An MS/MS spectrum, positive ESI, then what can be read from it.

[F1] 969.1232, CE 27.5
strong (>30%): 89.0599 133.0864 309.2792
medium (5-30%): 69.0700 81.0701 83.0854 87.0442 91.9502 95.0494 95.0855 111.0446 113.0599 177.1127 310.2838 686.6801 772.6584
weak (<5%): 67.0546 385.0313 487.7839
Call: By mass alone: 89.0599 C4H9O2+, 87.0442 C4H7O2+, 83.0854 C6H11+, 81.0701 C6H9+, 69.0700 C5H9+. Possible markers: 89.0599 (polyethylene glycol unit). No formula scored well. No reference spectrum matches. The spectrum may be mixed. Eluted at 5.6 min.

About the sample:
Sample origin: Mus musculus
Instrument: Thermo Q Exactive Orbitrap
Material: blood plasma
Treatment: vehicle
Medium: linoleic acid-enriched diet
Sample metadata: diet: LA; sample source: Plasma; chromatography: Reversed phase; Thermo Acclaim C30 (150 x 2.1mm,3um)
Title: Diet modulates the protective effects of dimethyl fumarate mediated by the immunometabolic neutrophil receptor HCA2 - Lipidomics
